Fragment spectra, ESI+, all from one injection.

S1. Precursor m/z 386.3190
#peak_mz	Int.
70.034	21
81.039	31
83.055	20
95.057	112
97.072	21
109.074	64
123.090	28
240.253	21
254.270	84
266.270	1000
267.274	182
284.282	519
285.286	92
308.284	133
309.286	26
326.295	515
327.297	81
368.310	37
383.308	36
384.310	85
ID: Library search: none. Tentative formulas, best first: C24H40N3O+ 0.51. If right, neutral C24H39N3O, [M+H]+. Retention 6.6 min.

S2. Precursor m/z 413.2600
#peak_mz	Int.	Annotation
109.073	22	C4H10N2Na+
121.076	22	C7H9N2+
213.144	19
285.165	27	C22H21+
303.170	34	C20H24NaO+
328.156	19
413.261	1000	precursor
ID: Ion formula probably C26H34N2NaO+. Another ion of the same compound would help confirm this. Confidence 0.68. Retention 6.3 min.

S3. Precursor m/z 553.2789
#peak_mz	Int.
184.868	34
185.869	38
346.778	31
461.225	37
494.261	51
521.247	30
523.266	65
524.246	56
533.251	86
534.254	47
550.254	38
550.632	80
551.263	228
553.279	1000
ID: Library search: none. No confident formula. Precursor loses CH2O to 523.266, CH4O to 521.247. Retention 7.5 min.

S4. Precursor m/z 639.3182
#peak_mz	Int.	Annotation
449.260	36
465.218	26
478.271	39
479.236	31
493.251	33
494.272	33
503.242	996
504.247	303
505.243	83
506.253	44
519.234	27
521.256	179	C32H33N4O3+
522.257	113
535.271	37
537.248	76	C32H33N4O4+
552.273	54	C35H38NO5+ loss of C2H5N3O
553.280	249	C33H37N4O4+ loss of C4H6O2
554.286	75	C35H40NO5+ loss of C2H3N3O
563.300	179	C35H39N4O3+ loss of C2H4O3
564.306	79
565.242	302	C33H33N4O5+ loss of C4H10O
566.246	156
567.245	26
579.263	101	C34H35N4O5+ loss of C3H8O
580.296	46
595.231	27
595.327	482	C36H43N4O4+ loss of CO2
596.266	34
596.330	204
597.265	124	C34H37N4O6+ loss of C3H6
597.331	34
607.289	485	C36H39N4O5+ loss of CH4O
608.293	198
621.304	234	C37H41N4O5+ loss of H2O
622.303	77
639.318	1000	precursor
ID: Ion formula probably C37H43N4O6+. Likely class: Tetrapyrroles and derivatives. A better scan would help confirm this. Confidence 0.84. Retention 7.4 min.

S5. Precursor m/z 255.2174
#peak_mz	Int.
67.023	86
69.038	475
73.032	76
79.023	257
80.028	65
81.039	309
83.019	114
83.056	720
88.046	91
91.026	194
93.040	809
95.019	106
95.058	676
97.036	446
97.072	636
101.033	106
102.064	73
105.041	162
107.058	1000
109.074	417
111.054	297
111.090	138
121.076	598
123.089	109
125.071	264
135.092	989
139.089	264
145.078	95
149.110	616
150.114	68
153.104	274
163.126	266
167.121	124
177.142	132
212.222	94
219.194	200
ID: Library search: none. No confident formula. Precursor loses 2 H2O to 219.194. By mass alone: 153.104 C8H13N2O+. Retention 6.5 min.

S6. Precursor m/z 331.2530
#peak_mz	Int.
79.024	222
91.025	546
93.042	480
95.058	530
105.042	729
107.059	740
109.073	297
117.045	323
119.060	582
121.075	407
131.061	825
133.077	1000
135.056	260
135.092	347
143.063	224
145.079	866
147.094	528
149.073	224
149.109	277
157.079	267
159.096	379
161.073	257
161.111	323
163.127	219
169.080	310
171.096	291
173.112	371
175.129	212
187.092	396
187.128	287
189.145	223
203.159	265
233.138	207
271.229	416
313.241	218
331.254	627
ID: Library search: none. No confident formula. Precursor loses H2O to 313.241, C2H4O2 to 271.229. Retention 7.0 min.

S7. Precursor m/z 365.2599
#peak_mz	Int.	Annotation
111.018	37
111.054	39	C5H7N2O+
123.056	27	C6H7N2O+
125.034	32
135.093	38	C8H11N2+
151.053	50	C12H7+
151.089	28
159.099	31
160.905	27
163.093	39
165.070	24
166.073	26
174.124	24
188.896	39
201.107	24
206.919	30
347.248	617	C24H31N2+ loss of H2O
348.253	117
365.260	1000	precursor
ID: Ion formula probably C24H33N2O+. A better scan would help confirm this. Confidence 0.69. Retention 5.3 min.
Ranked candidates for C24H32N2O [M+H]+: 0.08 CC1C=C2CC(O)CCC2(C)C2CCC3(C)C(c4ncccn4)=CCC3C12 | 0.07 CC12CCC3C(CC=C4CC(O)CCC43C)C1CC=C2Cc1ncccn1 | 0.07 CC12CCC3C(CC=C4CC(O)CCC43C)C1CC=C2Cc1ccncn1 | 0.05 CC12CCC3C(CC=C4CC(O)CCC43C)C1CC=C2Cc1cncnc1 | 0.04 CC1C=C2CC(O)CCC2(C)C2CCC3(C)C(c4ccncn4)=CCC3C12 | 0.69 none of these

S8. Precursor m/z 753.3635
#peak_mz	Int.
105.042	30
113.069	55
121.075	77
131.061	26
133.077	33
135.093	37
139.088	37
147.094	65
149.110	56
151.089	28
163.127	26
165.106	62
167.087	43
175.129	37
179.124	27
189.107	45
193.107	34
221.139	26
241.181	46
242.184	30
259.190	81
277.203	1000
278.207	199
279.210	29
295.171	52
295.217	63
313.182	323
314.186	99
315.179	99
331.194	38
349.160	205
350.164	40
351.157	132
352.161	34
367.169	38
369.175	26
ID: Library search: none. No confident formula. Retention 7.2 min.

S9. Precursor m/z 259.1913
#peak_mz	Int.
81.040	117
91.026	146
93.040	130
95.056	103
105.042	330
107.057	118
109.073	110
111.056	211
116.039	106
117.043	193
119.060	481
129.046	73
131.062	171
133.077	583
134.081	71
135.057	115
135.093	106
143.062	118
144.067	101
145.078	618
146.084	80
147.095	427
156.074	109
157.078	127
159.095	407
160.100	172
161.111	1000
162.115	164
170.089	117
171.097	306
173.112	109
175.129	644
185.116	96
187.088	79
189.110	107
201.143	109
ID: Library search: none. No confident formula. Retention 6.4 min.

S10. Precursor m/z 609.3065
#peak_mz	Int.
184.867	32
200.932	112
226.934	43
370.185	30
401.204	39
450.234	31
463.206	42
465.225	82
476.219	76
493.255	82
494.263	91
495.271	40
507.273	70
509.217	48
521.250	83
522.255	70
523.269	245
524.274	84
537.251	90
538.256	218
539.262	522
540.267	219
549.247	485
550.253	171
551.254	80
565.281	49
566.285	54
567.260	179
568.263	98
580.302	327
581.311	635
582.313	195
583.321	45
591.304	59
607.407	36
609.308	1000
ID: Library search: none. Tentative formulas, best first: C35H45O9+ 0.30. Precursor loses CO to 581.311, C3H6 to 567.260. Retention 7.2 min.

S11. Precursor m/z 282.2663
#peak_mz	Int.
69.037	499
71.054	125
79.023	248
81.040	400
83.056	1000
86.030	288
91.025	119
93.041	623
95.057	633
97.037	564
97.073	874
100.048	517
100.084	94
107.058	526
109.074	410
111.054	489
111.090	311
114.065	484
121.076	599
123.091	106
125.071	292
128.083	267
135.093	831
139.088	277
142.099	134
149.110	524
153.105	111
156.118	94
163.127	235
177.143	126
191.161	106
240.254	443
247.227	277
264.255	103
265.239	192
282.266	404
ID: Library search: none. No confident formula. Precursor loses NH3 to 265.239, H2O to 264.255, H2O + NH3 to 247.227, C2H2O to 240.254. Retention 6.7 min.

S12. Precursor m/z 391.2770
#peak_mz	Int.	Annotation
95.055	51
97.962	35
107.062	39
109.075	170	C6H9N2+
119.061	50	C7H7N2+
121.075	215	C7H9N2+
123.092	138	C7H11N2+
133.077	293	C8H9N2+
135.093	97	C8H11N2+
145.080	60
146.082	43
147.094	189
149.109	202
161.112	183
162.115	77
163.129	31
173.114	80
175.128	237
184.869	33
185.113	33
187.127	132
197.115	40
201.147	70
215.164	56
257.211	1000
258.210	130
303.170	40
389.239	33
ID: Ion formula probably C26H35N2O+. Confidence 0.72. Retention 6.4 min.

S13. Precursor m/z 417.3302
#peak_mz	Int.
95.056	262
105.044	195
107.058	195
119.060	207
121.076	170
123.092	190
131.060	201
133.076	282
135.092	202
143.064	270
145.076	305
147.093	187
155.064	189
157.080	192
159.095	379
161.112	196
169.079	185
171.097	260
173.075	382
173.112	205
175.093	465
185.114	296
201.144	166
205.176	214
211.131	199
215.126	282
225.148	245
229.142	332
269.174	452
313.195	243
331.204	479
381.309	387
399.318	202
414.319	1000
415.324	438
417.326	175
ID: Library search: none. No confident formula. Precursor loses H2O to 399.318, 2 H2O to 381.309. By mass alone: 123.092 C7H11N2+. Retention 6.5 min.

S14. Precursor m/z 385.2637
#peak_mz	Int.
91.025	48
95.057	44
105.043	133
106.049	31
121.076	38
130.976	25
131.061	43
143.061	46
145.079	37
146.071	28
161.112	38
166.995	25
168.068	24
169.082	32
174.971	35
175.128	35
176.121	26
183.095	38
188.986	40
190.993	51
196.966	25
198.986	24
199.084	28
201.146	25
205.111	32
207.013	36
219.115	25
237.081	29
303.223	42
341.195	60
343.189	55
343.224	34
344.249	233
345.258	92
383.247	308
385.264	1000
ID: Ion formula probably C27H33N2+. Retention 6.9 min.

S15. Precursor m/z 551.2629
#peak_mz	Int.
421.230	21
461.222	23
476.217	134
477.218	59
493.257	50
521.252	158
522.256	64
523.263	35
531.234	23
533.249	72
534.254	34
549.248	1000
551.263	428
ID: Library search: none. Tentative formulas, best first: C27H39N2O10+ 0.43. Precursor loses CH2O to 521.252. Retention 6.5 min.

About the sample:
Organism: Cyanobacteria
Mass spectrometer: maXis
Sample: method: C18 reversed phase, ESI, maXis Q-TOF
Title: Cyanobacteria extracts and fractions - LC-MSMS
Keywords: Cyanobacteria
Repository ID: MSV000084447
